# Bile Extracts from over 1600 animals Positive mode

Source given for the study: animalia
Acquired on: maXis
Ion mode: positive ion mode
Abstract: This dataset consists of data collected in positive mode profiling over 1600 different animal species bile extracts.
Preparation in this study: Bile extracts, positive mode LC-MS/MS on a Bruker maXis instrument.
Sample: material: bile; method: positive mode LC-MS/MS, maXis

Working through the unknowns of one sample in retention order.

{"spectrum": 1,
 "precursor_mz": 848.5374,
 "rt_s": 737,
 "ions": [[146.9830,63.7,"C4H4O4P+"],[147.9883,3.0],[164.9947,4.3],[184.0756,4.0],[226.9508,2.9],[465.2309,3.5],[575.5013,20.8],[576.5065,8.9],[597.4836,53.4],[598.4860,21.5],[599.4890,5.2],[649.5147,3.5],[721.4770,53.0],[722.4775,20.7],[723.4790,7.4],[773.5238,2.7],[780.5499,100.0],[781.5519,45.7],[782.5577,13.6],[783.5728,2.9],[794.5659,4.2],[832.5728,3.0]]}
Result: Tentative composition C45H80NNaO10P+. This ion alone may not settle the call.

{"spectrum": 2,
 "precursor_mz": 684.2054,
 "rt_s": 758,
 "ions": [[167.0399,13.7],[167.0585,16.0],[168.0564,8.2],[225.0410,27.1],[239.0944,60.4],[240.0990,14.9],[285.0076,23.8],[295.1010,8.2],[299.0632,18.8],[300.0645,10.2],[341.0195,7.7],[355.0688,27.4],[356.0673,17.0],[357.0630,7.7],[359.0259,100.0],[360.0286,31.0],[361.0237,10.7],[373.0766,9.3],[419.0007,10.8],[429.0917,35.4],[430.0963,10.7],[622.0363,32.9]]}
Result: Reads as siloxane background ion. This scan alone may not settle the call.

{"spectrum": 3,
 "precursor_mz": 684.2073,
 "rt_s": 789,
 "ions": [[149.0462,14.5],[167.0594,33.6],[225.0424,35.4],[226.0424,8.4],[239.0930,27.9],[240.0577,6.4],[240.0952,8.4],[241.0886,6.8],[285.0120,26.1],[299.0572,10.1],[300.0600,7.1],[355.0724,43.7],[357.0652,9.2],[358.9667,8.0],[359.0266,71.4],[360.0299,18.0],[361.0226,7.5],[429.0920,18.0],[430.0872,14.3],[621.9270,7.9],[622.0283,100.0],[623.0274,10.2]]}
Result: Reads as siloxane background ion.

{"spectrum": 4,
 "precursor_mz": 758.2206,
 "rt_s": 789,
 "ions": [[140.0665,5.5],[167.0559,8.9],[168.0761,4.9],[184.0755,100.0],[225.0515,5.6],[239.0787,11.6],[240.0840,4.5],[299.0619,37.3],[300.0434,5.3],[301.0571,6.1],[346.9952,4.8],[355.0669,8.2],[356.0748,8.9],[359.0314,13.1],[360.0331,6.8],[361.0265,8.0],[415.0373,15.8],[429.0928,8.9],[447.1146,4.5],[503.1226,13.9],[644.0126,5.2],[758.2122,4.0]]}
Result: Reads as siloxane background ion. This scan alone may not settle the call.

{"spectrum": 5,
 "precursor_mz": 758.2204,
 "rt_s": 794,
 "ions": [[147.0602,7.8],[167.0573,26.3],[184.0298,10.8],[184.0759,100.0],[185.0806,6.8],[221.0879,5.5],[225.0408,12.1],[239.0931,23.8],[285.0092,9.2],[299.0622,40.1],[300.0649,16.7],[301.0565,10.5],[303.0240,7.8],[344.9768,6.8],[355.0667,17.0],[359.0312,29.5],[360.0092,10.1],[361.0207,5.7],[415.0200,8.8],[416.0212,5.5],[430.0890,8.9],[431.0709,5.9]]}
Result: Reads as siloxane background ion.
